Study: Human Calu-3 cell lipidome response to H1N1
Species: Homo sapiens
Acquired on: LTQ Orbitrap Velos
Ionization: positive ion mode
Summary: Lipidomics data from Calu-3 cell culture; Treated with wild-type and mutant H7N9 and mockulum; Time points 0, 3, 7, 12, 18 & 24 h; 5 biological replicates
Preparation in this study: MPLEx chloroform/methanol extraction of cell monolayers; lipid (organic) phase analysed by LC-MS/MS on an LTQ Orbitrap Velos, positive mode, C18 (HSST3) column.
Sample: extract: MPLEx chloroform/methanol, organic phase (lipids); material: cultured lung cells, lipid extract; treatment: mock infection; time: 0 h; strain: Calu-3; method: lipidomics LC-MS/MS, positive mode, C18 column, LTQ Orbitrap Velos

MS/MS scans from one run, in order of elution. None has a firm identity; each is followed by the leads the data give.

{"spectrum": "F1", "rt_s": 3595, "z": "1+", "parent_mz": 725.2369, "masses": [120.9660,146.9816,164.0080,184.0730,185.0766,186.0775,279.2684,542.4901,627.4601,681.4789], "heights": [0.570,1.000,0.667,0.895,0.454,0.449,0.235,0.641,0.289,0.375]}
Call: No confident match or formula.

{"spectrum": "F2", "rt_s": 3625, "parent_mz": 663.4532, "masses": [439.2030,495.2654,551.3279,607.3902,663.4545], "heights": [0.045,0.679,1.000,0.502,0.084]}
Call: [M+H]+ of C42H63O4P, probably Tris(2,4-di-tert-butylphenyl)phosphate, CC(C)(C)c1ccc(OP(=O)(Oc2ccc(C(C)(C)C)cc2C(C)(C)C)Oc2ccc(C(C)(C)C)cc2C(C)(C)C)c(C(C)(C)C)c1.
Fragment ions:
  m/z 439.2030 C26H32O4P+
  m/z 495.2654 C30H40O4P+
  m/z 551.3279 C34H48O4P+
  m/z 607.3902 C38H56O4P+ (loss of C4H8)
  m/z 663.4545 C42H64O4P+ (precursor)
Chance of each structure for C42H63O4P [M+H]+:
  Tris(2,4-di-tert-butylphenyl)phosphate, CC(C)(C)c1ccc(OP(=O)(Oc2ccc(C(C)(C)C)cc2C(C)(C)C)Oc2ccc(C(C)(C)C)cc2C(C)(C)C)c(C(C)(C)C)c1 (0.80)
  tris(3,5-ditert-butylphenyl) phosphate, CC(C)(C)c1cc(OP(=O)(Oc2cc(C(C)(C)C)cc(C(C)(C)C)c2)Oc2cc(C(C)(C)C)cc(C(C)(C)C)c2)cc(C(C)(C)C)c1 (0.04)
  not listed (0.16)

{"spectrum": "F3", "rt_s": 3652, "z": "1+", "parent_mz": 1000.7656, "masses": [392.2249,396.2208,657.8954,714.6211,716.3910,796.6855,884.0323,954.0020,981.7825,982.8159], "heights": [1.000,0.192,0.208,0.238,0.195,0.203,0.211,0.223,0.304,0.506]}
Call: Best ion formula, uncertain: C56H106NO13+.

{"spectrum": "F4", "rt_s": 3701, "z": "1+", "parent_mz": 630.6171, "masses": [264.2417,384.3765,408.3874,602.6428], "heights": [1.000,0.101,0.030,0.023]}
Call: Best ion formula, uncertain: C42H80NO2+. A better scan would help confirm this. Much of the strong signal is not assigned to this ion.

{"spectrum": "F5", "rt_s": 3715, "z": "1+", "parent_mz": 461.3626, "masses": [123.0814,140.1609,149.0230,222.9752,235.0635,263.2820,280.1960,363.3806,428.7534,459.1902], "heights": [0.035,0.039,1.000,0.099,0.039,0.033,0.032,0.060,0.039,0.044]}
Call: Best ion formula, uncertain: C29H49O4+.
Fragment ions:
  m/z 149.0230 C8H5O3+
Chance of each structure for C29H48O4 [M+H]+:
  1-O-decyl 2-O-undecyl benzene-1,2-dicarboxylate, CCCCCCCCCCCOC(=O)c1ccccc1C(=O)OCCCCCCCCCC (0.19)
  1-O-decyl 2-O-(9-methyldecyl) benzene-1,2-dicarboxylate, CCCCCCCCCCOC(=O)c1ccccc1C(=O)OCCCCCCCCC(C)C (0.09)
  2-O-(8-methylnonyl) 1-O-undecyl benzene-1,2-dicarboxylate, CCCCCCCCCCCOC(=O)c1ccccc1C(=O)OCCCCCCCC(C)C (0.06)
  not listed (0.66)

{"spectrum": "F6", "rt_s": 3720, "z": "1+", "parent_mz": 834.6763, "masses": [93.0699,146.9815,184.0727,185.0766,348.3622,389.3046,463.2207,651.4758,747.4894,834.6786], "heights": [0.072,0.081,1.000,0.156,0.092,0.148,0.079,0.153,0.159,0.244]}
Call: By mass alone: 93.0699 C7H9+.

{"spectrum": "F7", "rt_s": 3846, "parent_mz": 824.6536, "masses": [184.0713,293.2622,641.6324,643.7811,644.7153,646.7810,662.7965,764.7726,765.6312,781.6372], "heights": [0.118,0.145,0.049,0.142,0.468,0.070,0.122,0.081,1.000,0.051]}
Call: Best ion formula, uncertain: C48H91NO7P+. Much of the strong signal is not assigned to this ion.

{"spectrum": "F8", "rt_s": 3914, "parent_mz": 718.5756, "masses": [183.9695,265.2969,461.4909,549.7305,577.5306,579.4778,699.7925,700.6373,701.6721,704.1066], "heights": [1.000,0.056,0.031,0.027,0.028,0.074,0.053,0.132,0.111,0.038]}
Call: Best ion formula, uncertain: C40H81NO7P+. A better scan would help confirm this.

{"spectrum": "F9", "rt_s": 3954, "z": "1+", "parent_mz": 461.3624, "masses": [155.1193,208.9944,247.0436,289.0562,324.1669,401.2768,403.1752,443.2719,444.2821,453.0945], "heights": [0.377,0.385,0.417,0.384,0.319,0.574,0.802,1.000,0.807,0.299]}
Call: Best ion formula, uncertain: C29H49O4+.

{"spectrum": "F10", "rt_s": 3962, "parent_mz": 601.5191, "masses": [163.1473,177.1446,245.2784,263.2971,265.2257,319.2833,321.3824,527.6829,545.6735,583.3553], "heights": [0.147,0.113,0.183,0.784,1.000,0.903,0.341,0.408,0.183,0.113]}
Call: Best ion formula, uncertain: C39H69O4+.

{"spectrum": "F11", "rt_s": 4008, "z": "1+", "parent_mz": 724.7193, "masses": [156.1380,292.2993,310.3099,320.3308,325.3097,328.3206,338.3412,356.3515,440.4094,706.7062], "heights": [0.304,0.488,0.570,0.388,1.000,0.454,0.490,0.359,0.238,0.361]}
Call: Ion C46H94NO4+, likely [M+H]+ of C46H93NO4; structure open.
Fragment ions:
  m/z 156.1380 C9H18NO+
  m/z 292.2993 C20H38N+
  m/z 310.3099 C20H40NO+
  m/z 320.3308 C22H42N+
  m/z 325.3097 C21H41O2+
  m/z 328.3206 C20H42NO2+
  m/z 338.3412 C22H44NO+
  m/z 356.3515 C22H46NO2+
  m/z 440.4094 C27H54NO3+
  m/z 706.7062 C46H92NO3+ (loss of H2O)

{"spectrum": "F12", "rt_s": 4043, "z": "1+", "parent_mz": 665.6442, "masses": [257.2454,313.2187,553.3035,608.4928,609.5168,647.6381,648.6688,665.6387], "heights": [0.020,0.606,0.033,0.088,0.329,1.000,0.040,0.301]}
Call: Likely inorganic or metal-containing ion.

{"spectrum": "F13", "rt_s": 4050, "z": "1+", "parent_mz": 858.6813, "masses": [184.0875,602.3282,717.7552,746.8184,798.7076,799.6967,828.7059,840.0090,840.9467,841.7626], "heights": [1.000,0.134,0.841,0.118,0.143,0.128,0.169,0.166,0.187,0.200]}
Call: Best ion formula, uncertain: C50H93NNaO8+. This ion alone may not settle the call.

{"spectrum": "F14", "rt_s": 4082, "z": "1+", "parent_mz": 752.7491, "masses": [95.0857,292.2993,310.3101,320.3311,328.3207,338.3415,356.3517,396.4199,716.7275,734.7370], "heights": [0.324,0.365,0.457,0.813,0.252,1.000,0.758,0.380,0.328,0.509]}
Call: Tentatively the lipid Cer 48:0;O3 (C48H97NO4, [M+H]+).
Fragment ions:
  m/z 95.0857 C7H11+
  m/z 292.2993 C20H38N+
  m/z 310.3101 C20H40NO+
  m/z 320.3311 C22H42N+
  m/z 328.3207 C20H42NO2+
  m/z 338.3415 C22H44NO+
  m/z 356.3517 C22H46NO2+
  m/z 396.4199 C26H54NO+
  m/z 716.7275 C48H94NO2+ (loss of 2 H2O)
  m/z 734.7370 C48H96NO3+ (loss of H2O)

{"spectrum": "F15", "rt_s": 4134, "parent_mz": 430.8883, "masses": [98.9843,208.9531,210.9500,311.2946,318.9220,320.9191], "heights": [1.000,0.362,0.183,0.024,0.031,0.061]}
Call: Likely inorganic or metal-containing ion.
